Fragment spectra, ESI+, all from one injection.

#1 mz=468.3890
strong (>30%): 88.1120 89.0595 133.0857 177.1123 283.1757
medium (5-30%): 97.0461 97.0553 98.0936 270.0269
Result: Best ion formula, uncertain: C24H54NO7+. Retention 1254 s. Energy setting: 30.

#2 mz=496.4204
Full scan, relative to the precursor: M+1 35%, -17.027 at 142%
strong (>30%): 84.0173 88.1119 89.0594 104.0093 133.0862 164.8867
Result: Best ion formula, uncertain: C26H58NO7+. This scan alone may not settle the call. Retention 1254 s. Energy setting: 30.

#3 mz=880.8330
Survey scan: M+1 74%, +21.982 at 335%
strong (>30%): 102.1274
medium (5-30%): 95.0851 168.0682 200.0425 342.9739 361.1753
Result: Best ion formula, uncertain: C55H110NO6+. Retention 1255 s. Energy setting: 30.
Peaks:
- 95.0851 C7H11+

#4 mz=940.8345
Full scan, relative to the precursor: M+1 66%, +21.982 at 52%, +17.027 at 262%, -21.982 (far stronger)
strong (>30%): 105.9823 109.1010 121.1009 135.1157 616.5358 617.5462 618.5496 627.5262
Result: Best ion formula, uncertain: C60H110NO6+. This scan alone may not settle the call. Retention 1255 s. Energy setting: 30.

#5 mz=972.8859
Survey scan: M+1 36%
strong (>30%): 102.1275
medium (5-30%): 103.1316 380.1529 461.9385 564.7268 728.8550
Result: Best ion formula, uncertain: C62H116NO6+. What was isolated is the M+2 isotope of that ion. Retention 1255 s. Energy setting: 30.

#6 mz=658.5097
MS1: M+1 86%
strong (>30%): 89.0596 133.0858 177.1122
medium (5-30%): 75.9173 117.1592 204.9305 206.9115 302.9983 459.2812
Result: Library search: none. No confident formula. Low-mass fragments fit 133.0858 C6H13O3+, 89.0596 C4H9O2+. Commonly read as 133.0858 (polyethylene glycol unit), 89.0596 (polyethylene glycol unit), though other structures fit. Retention 1255 s. Energy setting: 30.

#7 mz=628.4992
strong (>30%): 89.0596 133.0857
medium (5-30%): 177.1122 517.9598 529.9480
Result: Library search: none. No confident formula. Low-mass fragments fit 133.0857 C6H13O3+, 89.0596 C4H9O2+. Commonly read as 133.0857 (polyethylene glycol unit), 89.0596 (polyethylene glycol unit), though other structures fit. Retention 1255 s. Energy setting: 30.

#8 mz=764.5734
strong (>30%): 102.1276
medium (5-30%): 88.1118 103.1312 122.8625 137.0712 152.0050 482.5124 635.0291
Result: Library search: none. No confident formula. Low-mass fragments fit 102.1276 C6H16N+, 88.1118 C5H14N+. The spectrum may be mixed. Retention 1256 s. Energy setting: 30.

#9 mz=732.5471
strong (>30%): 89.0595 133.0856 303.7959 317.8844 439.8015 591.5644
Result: Best ion formula, uncertain: C36H78NO13+. Retention 1256 s. Energy setting: 30.

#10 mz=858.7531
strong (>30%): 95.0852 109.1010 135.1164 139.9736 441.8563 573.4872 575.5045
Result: Composition C52H101NNaO6+; not identified further. This ion alone may not settle the call. Retention 1256 s. Energy setting: 30.

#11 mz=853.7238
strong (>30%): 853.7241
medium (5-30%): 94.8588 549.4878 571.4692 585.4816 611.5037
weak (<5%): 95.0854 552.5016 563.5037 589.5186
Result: Ion C53H98NaO6+, likely [M+Na]+ of C53H98O6; structure open. The spectrum may be mixed. Retention 1256 s. Energy setting: 30.
Peaks:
- 853.7241 C53H98NaO6+ precursor
- 589.5186 C38H69O4+
- 571.4692 C35H64NaO4+
- 563.5037 C36H67O4+
- 549.4878 C35H65O4+
- 95.0854 C7H11+

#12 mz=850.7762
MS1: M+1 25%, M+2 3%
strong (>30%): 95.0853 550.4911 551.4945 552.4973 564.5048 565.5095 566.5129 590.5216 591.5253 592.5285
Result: Composition C53H102NO6+; not identified further. What was isolated is the M+2 isotope of that ion. Retention 1256 s. Energy setting: 30.

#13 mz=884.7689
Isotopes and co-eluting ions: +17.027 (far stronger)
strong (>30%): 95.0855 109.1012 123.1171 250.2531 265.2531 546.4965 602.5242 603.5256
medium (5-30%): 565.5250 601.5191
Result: Best ion formula, uncertain: C56H102NO6+. Retention 1256 s. Energy setting: 30.
Peaks:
- 602.5242 C39H70O4+•
- 601.5191 C39H69O4+
- 265.2531 C18H33O+
- 250.2531 C17H32N+
- 123.1171 C9H15+
- 109.1012 C8H13+
- 95.0855 C7H11+

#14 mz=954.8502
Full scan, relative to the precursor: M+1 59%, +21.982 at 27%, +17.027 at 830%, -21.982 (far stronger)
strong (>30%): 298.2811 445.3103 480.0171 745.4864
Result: Best ion formula, uncertain: C61H112NO6+. This scan alone may not settle the call. Some main peaks are unassigned, so the spectrum may be mixed. Retention 1257 s. Energy setting: 30.

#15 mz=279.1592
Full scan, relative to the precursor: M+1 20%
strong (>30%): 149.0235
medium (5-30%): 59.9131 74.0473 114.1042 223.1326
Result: Ion C16H23O4+, likely [M+H]+ of C16H22O4; structure open. Retention 1257 s. Energy setting: 30.
Ranked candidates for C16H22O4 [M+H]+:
- 0.26 Dibutyl phthalate, CCCCOC(=O)c1ccccc1C(=O)OCCCC
- 0.05 Diisobutyl phthalate, CC(C)COC(=O)c1ccccc1C(=O)OCC(C)C
- 0.04 Octyl hydrogen phthalate, CCCCCCCCOC(=O)c1ccccc1C(=O)O
- 0.65 none of these
Peaks:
- 223.1326 C13H19O3+
- 149.0235 C8H5O3+

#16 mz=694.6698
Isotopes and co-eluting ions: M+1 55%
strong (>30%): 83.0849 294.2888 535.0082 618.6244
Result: Composition C44H88NO4+; not identified further. This scan alone may not settle the call. Retention 1257 s. Energy setting: 30.

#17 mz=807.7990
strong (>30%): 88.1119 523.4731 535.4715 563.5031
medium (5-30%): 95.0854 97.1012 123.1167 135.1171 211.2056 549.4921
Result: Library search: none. No confident formula. Low-mass fragments fit 135.1171 C10H15+, 123.1167 C9H15+, 97.1012 C7H13+, 95.0854 C7H11+, 88.1119 C5H14N+. Retention 1257 s. Energy setting: 30.

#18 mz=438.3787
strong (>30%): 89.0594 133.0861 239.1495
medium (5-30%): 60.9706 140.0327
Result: Best ion formula, uncertain: C23H52NO6+. Class: Organooxygen compounds. Retention 1257 s. Energy setting: 30.
Ranked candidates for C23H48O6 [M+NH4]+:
- 0.09 2-[2-[2-[2-(2-tridecoxyethoxy)ethoxy]ethoxy]ethoxy]ethanol, CCCCCCCCCCCCCOCCOCCOCCOCCOCCO
- 0.07 CC(C)CC(C)CCCC(C)CCOCCOCCOCCOCCOCCO
- 0.05 CCC(CCCCCCOCCOCCOCCOCCOCCO)CC(C)C
- 0.79 none of these

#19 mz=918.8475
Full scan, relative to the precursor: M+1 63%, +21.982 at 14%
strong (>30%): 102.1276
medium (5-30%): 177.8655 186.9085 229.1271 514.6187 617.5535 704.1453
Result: Best ion formula, uncertain: C58H112NO6+. Retention 1258 s. Energy setting: 30.

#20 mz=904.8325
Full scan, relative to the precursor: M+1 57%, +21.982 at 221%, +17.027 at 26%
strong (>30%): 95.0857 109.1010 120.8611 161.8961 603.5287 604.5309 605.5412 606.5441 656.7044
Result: Composition C57H110NO6+; not identified further. Retention 1258 s. Energy setting: 30.

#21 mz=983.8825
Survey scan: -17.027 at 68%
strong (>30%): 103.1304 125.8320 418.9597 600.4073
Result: Best ion formula, uncertain: C63H116NO6+. What was isolated is the M+1 isotope of that ion. Retention 1258 s. Energy setting: 30.

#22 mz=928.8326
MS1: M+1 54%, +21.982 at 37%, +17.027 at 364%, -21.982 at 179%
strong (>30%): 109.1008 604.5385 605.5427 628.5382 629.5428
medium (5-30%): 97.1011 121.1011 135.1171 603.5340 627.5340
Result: Composition C59H110NO6+; not identified further. Retention 1258 s. Energy setting: 30.

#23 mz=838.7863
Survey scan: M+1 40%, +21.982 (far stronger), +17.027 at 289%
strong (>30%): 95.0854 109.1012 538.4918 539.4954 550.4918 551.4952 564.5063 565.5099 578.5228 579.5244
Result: Composition C52H104NO6+; not identified further. Retention 1258 s. Energy setting: 30.

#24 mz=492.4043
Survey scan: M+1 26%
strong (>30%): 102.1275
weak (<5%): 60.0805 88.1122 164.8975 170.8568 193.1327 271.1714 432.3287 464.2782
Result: Best ion formula, uncertain: C30H54NO4+. Retention 1258 s. Energy setting: 30.
Peaks:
- 102.1275 C6H16N+
- 88.1122 C5H14N+

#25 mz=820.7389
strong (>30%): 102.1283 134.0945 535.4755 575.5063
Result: Best ion formula, uncertain: C51H98NO6+. Retention 1259 s. Energy setting: 30.

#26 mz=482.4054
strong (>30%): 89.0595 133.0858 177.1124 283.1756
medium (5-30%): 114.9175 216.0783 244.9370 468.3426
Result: Tentatively CCCCCCCCCCCCCOCCOCCOCCOCCOCCOCCO or a related isomer (C25H52O7, [M+NH4]+). Retention 1260 s. Energy setting: 30.
Ranked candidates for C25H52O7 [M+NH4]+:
- 0.31 CCCCCCCCCCCCCOCCOCCOCCOCCOCCOCCO
- 0.69 none of these
Peaks:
- 283.1756 C12H27O7+

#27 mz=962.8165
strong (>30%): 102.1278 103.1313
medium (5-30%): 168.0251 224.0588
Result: Best ion formula, uncertain: C62H108NO6+. Class: Glycerolipids. Retention 1260 s. Energy setting: 30.

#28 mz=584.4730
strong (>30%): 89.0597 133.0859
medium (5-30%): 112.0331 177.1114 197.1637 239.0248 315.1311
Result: Tentatively CCCCCCCCCCCCCCOCCOCCOCCOCCOCCOCCOCCOCCO or a related isomer (C30H62O9, [M+NH4]+). Class: Organooxygen compounds. Retention 1260 s. Energy setting: 30.
Ranked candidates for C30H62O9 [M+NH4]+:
- 0.58 CCCCCCCCCCCCCCOCCOCCOCCOCCOCCOCCOCCOCCO
- 0.42 none of these
Peaks:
- 177.1114 C8H17O4+
- 133.0859 C6H13O3+
- 89.0597 C4H9O2+

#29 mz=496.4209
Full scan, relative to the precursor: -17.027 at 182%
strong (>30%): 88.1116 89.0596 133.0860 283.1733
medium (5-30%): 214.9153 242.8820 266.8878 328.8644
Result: Best ion formula, uncertain: C26H58NO7+. Retention 1261 s. Energy setting: 30.

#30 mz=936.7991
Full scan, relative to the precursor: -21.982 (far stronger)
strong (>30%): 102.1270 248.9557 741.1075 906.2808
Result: Composition C60H106NO6+; not identified further. This scan alone may not settle the call. Some main peaks are unassigned, so the spectrum may be mixed. Retention 1261 s. Energy setting: 30.

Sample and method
Instrument: Thermo Orbitrap ID-X Tribrid
Sample: run type: pooled QC; method: positive mode lipidomics, C18; chromatography: Reversed phase; Thermo Accucore Vanquish C18+ UHPLC (100 x 2.1mm, 1.5um); material: Worms
Project: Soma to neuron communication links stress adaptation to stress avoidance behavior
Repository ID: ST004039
